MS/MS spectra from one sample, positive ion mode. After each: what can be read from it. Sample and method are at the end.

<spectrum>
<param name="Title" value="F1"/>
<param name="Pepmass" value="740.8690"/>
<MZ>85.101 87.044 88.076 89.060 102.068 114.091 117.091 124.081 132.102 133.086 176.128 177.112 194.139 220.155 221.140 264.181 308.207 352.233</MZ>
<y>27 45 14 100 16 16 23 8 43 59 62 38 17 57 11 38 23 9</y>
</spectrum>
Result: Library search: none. No confident formula. Small ions: 132.102 C6H14NO2+, 117.091 C6H13O2+, 114.091 C6H12NO+, 89.060 C4H9O2+, 88.076 C4H10NO+, 87.044 C4H7O2+, 85.101 C6H13+. Often a marker: 89.060 (polyethylene glycol unit); isomers are possible. Elutes at 598 s.

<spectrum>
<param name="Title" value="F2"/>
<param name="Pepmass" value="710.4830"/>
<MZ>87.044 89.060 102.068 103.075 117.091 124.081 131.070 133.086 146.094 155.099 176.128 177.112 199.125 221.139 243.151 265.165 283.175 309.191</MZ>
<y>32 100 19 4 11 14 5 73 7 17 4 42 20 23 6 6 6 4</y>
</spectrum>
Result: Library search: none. No confident formula. Small ions: 131.070 C6H11O3+, 117.091 C6H13O2+, 89.060 C4H9O2+, 87.044 C4H7O2+. Often a marker: 89.060 (polyethylene glycol unit); isomers are possible. Elutes at 599 s.

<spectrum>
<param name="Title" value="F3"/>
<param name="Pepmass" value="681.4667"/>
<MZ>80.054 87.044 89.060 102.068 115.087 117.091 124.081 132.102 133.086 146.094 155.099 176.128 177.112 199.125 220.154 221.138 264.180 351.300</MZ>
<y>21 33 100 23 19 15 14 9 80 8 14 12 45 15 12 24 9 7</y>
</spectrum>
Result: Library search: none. No confident formula. Small ions: 132.102 C6H14NO2+, 117.091 C6H13O2+, 115.087 C5H11N2O+, 89.060 C4H9O2+, 87.044 C4H7O2+. Often a marker: 89.060 (polyethylene glycol unit); isomers are possible. Elutes at 600 s.

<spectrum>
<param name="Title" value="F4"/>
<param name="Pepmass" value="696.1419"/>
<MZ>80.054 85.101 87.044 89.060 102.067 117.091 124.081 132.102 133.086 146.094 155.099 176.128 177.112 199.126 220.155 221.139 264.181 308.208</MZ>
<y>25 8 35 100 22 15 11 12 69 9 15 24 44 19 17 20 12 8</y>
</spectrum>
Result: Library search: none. No confident formula. Small ions: 132.102 C6H14NO2+, 117.091 C6H13O2+, 89.060 C4H9O2+, 87.044 C4H7O2+, 85.101 C6H13+. Often a marker: 89.060 (polyethylene glycol unit); isomers are possible. Elutes at 600 s.

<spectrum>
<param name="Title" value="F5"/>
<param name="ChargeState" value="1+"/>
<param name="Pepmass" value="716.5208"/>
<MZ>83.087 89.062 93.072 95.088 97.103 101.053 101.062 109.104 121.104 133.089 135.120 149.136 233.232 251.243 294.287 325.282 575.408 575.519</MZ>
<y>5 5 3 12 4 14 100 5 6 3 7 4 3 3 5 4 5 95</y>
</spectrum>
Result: Ion formula probably C39H75NO8P+. This scan alone may not settle the call. Much of the strong signal is not assigned to this ion. Elutes at 600 s.

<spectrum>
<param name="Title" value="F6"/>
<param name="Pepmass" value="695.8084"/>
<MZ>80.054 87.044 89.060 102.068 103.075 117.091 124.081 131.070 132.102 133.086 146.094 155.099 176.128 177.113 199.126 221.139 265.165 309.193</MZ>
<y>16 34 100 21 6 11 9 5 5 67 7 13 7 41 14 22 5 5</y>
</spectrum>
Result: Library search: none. No confident formula. Small ions: 132.102 C6H14NO2+, 131.070 C6H11O3+, 117.091 C6H13O2+, 103.075 C5H11O2+, 89.060 C4H9O2+, 87.044 C4H7O2+. Often a marker: 89.060 (polyethylene glycol unit); isomers are possible. Elutes at 601 s.

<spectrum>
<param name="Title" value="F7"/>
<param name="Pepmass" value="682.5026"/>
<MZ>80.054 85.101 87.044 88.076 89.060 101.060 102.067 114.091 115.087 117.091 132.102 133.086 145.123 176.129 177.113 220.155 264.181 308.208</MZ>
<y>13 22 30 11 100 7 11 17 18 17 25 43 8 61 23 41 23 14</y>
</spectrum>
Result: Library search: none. No confident formula. Small ions: 145.123 C8H17O2+, 132.102 C6H14NO2+, 117.091 C6H13O2+, 115.087 C5H11N2O+, 114.091 C6H12NO+, 101.060 C5H9O2+, 89.060 C4H9O2+, 88.076 C4H10NO+, 87.044 C4H7O2+, 85.101 C6H13+. Often a marker: 89.060 (polyethylene glycol unit); isomers are possible. Elutes at 601 s.

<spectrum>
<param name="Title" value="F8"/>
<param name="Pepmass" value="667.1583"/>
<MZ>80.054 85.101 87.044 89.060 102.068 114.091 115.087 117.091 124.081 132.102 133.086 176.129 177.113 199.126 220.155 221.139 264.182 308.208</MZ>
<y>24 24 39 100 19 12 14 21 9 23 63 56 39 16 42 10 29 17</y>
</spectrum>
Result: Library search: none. No confident formula. Small ions: 132.102 C6H14NO2+, 117.091 C6H13O2+, 115.087 C5H11N2O+, 114.091 C6H12NO+, 89.060 C4H9O2+, 87.044 C4H7O2+, 85.101 C6H13+. Often a marker: 89.060 (polyethylene glycol unit); isomers are possible. Elutes at 602 s.

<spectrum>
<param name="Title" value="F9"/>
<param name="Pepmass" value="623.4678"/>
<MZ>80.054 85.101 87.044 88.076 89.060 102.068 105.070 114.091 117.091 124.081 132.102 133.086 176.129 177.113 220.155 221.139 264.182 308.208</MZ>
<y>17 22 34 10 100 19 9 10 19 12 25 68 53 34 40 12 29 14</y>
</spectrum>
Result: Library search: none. No confident formula. Small ions: 132.102 C6H14NO2+, 117.091 C6H13O2+, 114.091 C6H12NO+, 105.070 C8H9+, 89.060 C4H9O2+, 88.076 C4H10NO+, 87.044 C4H7O2+, 85.101 C6H13+. Often a marker: 89.060 (polyethylene glycol unit); isomers are possible. Elutes at 604 s.

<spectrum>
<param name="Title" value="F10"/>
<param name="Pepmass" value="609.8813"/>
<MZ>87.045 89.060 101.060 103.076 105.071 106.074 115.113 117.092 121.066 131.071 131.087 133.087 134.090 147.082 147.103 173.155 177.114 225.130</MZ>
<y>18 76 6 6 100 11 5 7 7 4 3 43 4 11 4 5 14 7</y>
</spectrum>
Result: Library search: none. No confident formula. Small ions: 117.092 C6H13O2+, 105.071 C8H9+, 103.076 C5H11O2+, 101.060 C5H9O2+, 89.060 C4H9O2+, 87.045 C4H7O2+. Often a marker: 89.060 (polyethylene glycol unit); isomers are possible. Elutes at 605 s.

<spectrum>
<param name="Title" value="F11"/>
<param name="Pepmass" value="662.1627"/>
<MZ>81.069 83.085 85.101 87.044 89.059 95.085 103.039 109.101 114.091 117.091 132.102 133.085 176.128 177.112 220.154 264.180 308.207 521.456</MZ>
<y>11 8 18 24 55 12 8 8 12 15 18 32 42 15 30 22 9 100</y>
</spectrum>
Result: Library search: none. No confident formula. Small ions: 109.101 C8H13+, 103.039 C4H7O3+, 95.085 C7H11+, 89.059 C4H9O2+, 87.044 C4H7O2+, 85.101 C6H13+, 83.085 C6H11+, 81.069 C6H9+. Often a marker: 89.059 (polyethylene glycol unit); isomers are possible. Elutes at 612 s.

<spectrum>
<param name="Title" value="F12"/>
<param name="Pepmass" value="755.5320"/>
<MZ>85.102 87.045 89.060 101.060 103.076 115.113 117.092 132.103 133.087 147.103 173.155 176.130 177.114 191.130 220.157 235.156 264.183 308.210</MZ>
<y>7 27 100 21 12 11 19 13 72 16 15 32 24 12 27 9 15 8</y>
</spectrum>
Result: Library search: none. No confident formula. Small ions: 115.113 C7H15O+, 103.076 C5H11O2+, 101.060 C5H9O2+, 89.060 C4H9O2+, 87.045 C4H7O2+, 85.102 C6H13+. Often a marker: 89.060 (polyethylene glycol unit); isomers are possible. Elutes at 612 s.

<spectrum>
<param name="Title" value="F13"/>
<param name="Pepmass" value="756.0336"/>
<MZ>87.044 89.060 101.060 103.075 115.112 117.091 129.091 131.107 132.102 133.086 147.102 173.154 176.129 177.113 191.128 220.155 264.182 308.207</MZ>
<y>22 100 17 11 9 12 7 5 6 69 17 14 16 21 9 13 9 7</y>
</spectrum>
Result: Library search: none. No confident formula. Small ions: 173.154 C10H21O2+, 147.102 C7H15O3+, 132.102 C6H14NO2+, 129.091 C7H13O2+, 117.091 C6H13O2+, 115.112 C7H15O+, 101.060 C5H9O2+, 89.060 C4H9O2+, 87.044 C4H7O2+. Often a marker: 89.060 (polyethylene glycol unit); isomers are possible. Elutes at 613 s.

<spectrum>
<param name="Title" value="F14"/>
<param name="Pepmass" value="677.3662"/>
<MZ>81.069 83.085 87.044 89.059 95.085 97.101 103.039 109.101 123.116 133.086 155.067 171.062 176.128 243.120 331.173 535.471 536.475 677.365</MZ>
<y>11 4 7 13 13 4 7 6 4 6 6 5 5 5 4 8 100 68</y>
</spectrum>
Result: Ion formula probably C38H54NaO9+. Another ion of the same compound would help confirm this. Elutes at 613 s.

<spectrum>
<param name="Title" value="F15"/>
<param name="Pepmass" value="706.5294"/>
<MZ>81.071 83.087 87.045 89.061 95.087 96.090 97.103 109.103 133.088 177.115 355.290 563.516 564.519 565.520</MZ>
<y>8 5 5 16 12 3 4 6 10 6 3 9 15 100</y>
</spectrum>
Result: Ion formula probably C38H75NO8P+. What was isolated is the M+2 isotope of that ion. (p = 0.58). Elutes at 624 s.

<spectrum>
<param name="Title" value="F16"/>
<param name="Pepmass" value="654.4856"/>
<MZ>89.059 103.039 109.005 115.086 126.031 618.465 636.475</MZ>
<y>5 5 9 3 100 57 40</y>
<annotation>"" "C4H7O3+" "C2H6O3P+" "" "C2H9NO3P+" "C37H65NO4P+ loss of 2 H2O" "C37H67NO5P+ loss of H2O"</annotation>
</spectrum>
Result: Likely formula C37H68NO6P ([M+H]+, ion C37H69NO6P+). Class: Prenol lipids. (p = 0.72). Elutes at 625 s.
Ranked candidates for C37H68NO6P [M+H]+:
  CC(CCC(O)C(O)C(O)COP(=O)(O)CCN)C1CCC2(C)C1CCC1(C)C2CCC2C3(C)CCCC(C)(C)C3CCC21C (in silico) (0.14)
  other (0.86)

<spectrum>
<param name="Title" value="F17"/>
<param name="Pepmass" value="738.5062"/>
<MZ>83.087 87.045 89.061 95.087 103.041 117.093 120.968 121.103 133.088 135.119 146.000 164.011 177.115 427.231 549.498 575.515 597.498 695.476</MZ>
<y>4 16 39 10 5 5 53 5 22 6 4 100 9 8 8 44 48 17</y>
<annotation>"" "" "" "" "" "" "C2H2O4P+" "" "" "" "" "" "" "" "" "C34H72O4P+" "" ""</annotation>
</spectrum>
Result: Likely formula C39H74NO8P ([M+Na]+, ion C39H74NNaO8P+). Class: Glycerophospholipids. (p = 0.77). Elutes at 631 s.

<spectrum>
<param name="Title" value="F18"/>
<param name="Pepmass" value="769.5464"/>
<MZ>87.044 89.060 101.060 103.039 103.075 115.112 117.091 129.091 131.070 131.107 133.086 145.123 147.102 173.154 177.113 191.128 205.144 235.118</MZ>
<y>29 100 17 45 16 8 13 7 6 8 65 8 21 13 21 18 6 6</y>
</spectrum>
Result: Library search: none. No confident formula. Small ions: 173.154 C10H21O2+, 147.102 C7H15O3+, 145.123 C8H17O2+, 131.107 C7H15O2+, 131.070 C6H11O3+, 129.091 C7H13O2+, 117.091 C6H13O2+, 115.112 C7H15O+, 103.075 C5H11O2+, 103.039 C4H7O3+, 101.060 C5H9O2+, 89.060 C4H9O2+, 87.044 C4H7O2+. Often a marker: 89.060 (polyethylene glycol unit); isomers are possible. Elutes at 633 s.

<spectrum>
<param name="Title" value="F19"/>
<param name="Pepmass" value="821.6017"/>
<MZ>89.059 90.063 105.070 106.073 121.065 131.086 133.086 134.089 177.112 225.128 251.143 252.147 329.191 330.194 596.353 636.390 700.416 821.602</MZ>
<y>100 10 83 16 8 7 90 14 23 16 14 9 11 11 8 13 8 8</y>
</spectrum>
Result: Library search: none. No confident formula. Small ions: 131.086 C10H11+, 105.070 C8H9+, 89.059 C4H9O2+. Often a marker: 89.059 (polyethylene glycol unit); isomers are possible. Elutes at 642 s.

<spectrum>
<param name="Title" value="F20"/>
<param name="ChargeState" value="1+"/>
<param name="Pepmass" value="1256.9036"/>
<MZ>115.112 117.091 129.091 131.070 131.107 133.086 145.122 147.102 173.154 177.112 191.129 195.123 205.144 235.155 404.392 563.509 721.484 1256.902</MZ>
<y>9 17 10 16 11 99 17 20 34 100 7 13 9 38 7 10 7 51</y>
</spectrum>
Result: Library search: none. No confident formula. Small ions: 173.154 C10H21O2+, 147.102 C7H15O3+, 145.122 C8H17O2+, 131.107 C7H15O2+, 131.070 C6H11O3+, 129.091 C7H13O2+, 117.091 C6H13O2+, 115.112 C7H15O+. Elutes at 653 s.

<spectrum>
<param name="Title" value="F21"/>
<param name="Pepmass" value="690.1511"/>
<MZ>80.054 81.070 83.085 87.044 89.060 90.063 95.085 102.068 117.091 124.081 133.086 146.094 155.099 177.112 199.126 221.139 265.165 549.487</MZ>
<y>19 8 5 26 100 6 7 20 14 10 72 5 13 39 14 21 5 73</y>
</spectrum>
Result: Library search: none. No confident formula. Small ions: 117.091 C6H13O2+, 95.085 C7H11+, 89.060 C4H9O2+, 87.044 C4H7O2+, 83.085 C6H11+, 81.070 C6H9+. Often a marker: 89.060 (polyethylene glycol unit); isomers are possible. Elutes at 658 s.

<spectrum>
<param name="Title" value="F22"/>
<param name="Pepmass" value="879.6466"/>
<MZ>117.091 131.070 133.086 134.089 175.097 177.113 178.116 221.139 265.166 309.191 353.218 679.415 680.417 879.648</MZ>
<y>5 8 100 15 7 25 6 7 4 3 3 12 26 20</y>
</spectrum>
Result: Ion formula probably C43H92NO16+. What was isolated is the M+1 isotope of that ion. (p = 0.62). Elutes at 659 s.

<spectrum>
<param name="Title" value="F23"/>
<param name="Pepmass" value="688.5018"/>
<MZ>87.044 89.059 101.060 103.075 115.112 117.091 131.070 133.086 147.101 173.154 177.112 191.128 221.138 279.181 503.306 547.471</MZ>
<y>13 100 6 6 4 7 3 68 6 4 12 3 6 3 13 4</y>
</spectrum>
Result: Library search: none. Formula candidates: C37H70NO10+, score 0.76. The first would be C37H66O10 as [M+NH4]+. Under C37H70NO10+: fragment formulas: 173.154 C10H21O2+, 147.101 C7H15O3+, 117.091 C6H13O2+, 103.075 C5H11O2+, 101.060 C5H9O2+, 87.044 C4H7O2+. Elutes at 660 s.

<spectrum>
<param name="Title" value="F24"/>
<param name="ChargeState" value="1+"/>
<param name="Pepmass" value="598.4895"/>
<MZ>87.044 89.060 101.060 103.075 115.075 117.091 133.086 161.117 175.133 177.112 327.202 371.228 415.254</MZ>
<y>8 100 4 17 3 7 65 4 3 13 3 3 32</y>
<annotation>"C4H7O2+" "" "C5H9O2+" "C5H11O2+" "" "C6H13O2+" "" "C8H17O3+" "" "" "" "" ""</annotation>
</spectrum>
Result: [M+NH4]+ of C31H64O9; a weak lead is CCCCCCCCCCCCCCCOCCOCCOCCOCCOCCOCCOCCOCCO or something close to it. (p = 0.52). Elutes at 668 s.
Ranked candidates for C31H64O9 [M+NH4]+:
  CCCCCCCCCCCCCCCOCCOCCOCCOCCOCCOCCOCCOCCO (0.52)
  CC(C)CCCC(C)CCCC(C)CCOCCOCCOCCOCCOCCOCCOCCOCCO (0.04)
  other (0.44)

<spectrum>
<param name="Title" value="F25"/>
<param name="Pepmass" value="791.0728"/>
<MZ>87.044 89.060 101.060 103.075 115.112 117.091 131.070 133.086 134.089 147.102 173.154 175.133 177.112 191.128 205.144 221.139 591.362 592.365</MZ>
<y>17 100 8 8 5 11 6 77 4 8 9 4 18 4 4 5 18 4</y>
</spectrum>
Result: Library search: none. No confident formula. Small ions: 173.154 C10H21O2+, 147.102 C7H15O3+, 131.070 C6H11O3+, 117.091 C6H13O2+, 115.112 C7H15O+, 103.075 C5H11O2+, 101.060 C5H9O2+, 89.060 C4H9O2+, 87.044 C4H7O2+. Often a marker: 89.060 (polyethylene glycol unit); isomers are possible. Elutes at 672 s.

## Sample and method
Organism: Escherichia coli
MS platform: Orbitrap ID-X
Study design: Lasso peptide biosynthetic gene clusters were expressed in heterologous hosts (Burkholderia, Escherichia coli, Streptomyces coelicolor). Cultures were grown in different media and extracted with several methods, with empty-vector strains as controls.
Run details: extract: XAD resin; method: Orbitrap ID-X LC-MS/MS
Project: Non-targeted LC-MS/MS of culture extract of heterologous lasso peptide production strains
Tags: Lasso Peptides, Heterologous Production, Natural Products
